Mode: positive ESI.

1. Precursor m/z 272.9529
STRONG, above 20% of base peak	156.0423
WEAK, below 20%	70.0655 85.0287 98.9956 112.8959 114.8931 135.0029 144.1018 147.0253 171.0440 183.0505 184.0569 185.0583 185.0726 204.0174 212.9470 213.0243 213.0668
Reads as inorganic or metal-containing ion. A better scan would help confirm this. Eluted at 0.2 min.

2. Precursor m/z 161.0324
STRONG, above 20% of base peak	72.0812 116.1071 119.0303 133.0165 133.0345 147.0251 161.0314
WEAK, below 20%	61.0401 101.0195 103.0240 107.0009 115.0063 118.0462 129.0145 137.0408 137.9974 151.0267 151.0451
Ion formula probably C6H6N2NaO2+. This ion alone may not settle the call. Much of the strong signal is not assigned to this ion. Eluted at 0.3 min.

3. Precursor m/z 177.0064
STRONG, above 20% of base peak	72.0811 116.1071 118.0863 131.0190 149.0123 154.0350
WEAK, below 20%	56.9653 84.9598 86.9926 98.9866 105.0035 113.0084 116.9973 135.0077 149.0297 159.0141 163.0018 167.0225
Neutral losses: CO to 149.0123. No formula scored well. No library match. Eluted at 0.3 min.

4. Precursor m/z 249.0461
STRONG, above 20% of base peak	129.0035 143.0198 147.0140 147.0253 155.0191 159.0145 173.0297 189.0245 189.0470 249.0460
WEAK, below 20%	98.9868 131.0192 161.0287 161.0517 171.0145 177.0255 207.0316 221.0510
Neutral losses: CO to 221.0510, C2H4O2 to 189.0245. No formula scored well. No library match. Eluted at 0.3 min.

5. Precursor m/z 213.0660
STRONG, above 20% of base peak	143.0496 [C10H7O+] 147.0253 171.0445 [C11H7O2+] 185.0715 [C11H9N2O+]
WEAK, below 20%	61.0402 85.0286 [C4H5O2+] 110.0713 119.0303 129.0146 153.0336 154.0352 161.0606 165.0361 172.0459 189.0550 194.0608 203.0817 213.0663 [C12H9N2O2+ (precursor)]
Tentatively 2-Amino-3H-phenoxazin-3-one, Nc1cc2nc3ccccc3oc-2cc1=O (C12H8N2O2, [M+H]+). The call may need more than this one scan. Eluted at 0.3 min.
Ranked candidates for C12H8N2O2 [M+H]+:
2-Amino-3H-phenoxazin-3-one, Nc1cc2nc3ccccc3oc-2cc1=O (0.51)
none of these (0.49)

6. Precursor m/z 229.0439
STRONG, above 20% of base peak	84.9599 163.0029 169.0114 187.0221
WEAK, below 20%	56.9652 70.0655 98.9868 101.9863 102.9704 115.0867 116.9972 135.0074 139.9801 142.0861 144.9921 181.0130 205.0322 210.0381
No formula scored well. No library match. Eluted at 0.3 min.

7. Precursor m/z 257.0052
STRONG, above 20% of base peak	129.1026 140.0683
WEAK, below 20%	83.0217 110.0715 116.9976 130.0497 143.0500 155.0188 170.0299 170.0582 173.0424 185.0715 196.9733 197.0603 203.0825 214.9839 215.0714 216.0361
No formula scored well. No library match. Eluted at 0.3 min.

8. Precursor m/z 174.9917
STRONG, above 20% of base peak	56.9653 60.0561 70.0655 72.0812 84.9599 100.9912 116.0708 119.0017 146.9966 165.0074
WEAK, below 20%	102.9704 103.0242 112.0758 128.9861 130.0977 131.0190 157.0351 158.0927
Reads as calcium adduct ion (CaC4H7O5+). A better scan would help confirm this. Eluted at 0.3 min.

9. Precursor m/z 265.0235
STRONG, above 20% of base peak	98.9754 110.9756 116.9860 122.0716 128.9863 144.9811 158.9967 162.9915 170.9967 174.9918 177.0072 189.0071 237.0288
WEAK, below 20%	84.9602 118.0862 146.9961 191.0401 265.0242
Reads as calcium adduct ion (CaC7H13O8+). Eluted at 0.3 min.

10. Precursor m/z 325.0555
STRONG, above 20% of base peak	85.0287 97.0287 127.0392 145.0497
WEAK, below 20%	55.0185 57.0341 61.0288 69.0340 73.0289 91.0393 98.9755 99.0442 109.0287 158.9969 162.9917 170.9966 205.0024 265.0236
Small ions: 145.0497 C6H9O4+, 127.0392 C6H7O3+, 109.0287 C6H5O2+, 99.0442 C5H7O2+, 97.0287 C5H5O2+, 91.0393 C3H7O3+, 85.0287 C4H5O2+, 73.0289 C3H5O2+, 69.0340 C4H5O+, 61.0288 C2H5O2+. No formula scored well. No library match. Eluted at 0.3 min.

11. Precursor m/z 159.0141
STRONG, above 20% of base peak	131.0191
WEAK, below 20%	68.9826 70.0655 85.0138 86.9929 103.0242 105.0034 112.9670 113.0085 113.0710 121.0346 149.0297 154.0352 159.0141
Neutral losses: CO to 131.0191, CH2O2 to 113.0085. No formula scored well. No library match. Eluted at 0.3 min.

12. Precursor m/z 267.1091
STRONG, above 20% of base peak	84.0444 [C4H6NO+] 110.0715 [C5H8N3+] 156.0770 [C6H10N3O2+] 176.0820 [C9H10N3O+] 221.1037 [C10H13N4O2+] 249.0987 [C11H13N4O3+] 267.1100 [C11H15N4O4+ (precursor)]
WEAK, below 20%	70.0657 [C4H8N+] 72.0811 [C4H10N+] 76.0735 129.1027 166.0629 204.0761 [C10H10N3O2+] 209.1190
Tentatively O=C1CCC(C(=O)NC(Cc2cnc[nH]2)C(=O)O)N1 or a related isomer (C11H14N4O4, [M+H]+). Eluted at 0.3 min.
Ranked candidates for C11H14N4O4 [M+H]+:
O=C1CCC(C(=O)NC(Cc2cnc[nH]2)C(=O)O)N1 (0.60)
none of these (0.40)

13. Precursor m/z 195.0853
STRONG, above 20% of base peak	83.0218 89.0598 [C4H9O2+] 195.0856 [C6H12N4NaO2+ (precursor)]
WEAK, below 20%	92.0472 [C4H7NNa+] 100.0245 107.0492 107.0705 125.0709 126.0398 131.0191 133.0860 135.0539 [C5H8N2NaO+] 149.0710 151.0968 152.0801 [C5H11N3NaO+] 154.0349 177.0662 178.0588
Ion C6H12N4NaO2+, likely [M+Na]+ of C6H12N4O2; structure open. Eluted at 0.4 min.
Ranked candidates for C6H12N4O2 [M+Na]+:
NC(=O)NC1CCCN1C(N)=O (in silico) (0.16)
Crotonylidene diurea, CC1CC(NC(N)=O)NC(=O)N1 (0.10)
none of these (0.74)

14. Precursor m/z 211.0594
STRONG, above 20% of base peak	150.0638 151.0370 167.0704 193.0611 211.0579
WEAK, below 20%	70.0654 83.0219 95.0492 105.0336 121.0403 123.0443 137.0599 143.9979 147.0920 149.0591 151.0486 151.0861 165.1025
Neutral losses: CO2 to 167.0704, C2H2O3 to 137.0599. Small ions: 137.0599 C8H9O2+, 123.0443 C7H7O2+, 95.0492 C6H7O+. No formula scored well. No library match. Eluted at 0.4 min.

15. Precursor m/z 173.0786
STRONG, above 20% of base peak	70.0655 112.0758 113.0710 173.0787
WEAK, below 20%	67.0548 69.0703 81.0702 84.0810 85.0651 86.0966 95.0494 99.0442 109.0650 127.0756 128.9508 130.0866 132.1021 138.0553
Small ions: 113.0710 C5H9N2O+, 70.0655 C4H8N+. Often a marker: 70.0655 (proline immonium); isomers are possible. No formula scored well. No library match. Eluted at 0.4 min.

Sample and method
Species: Homo sapiens
Acquired on: Q Exactive
Study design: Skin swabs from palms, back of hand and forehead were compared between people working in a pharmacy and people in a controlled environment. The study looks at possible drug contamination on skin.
Material: skin swab
Project: Pharm vs Control Skin study
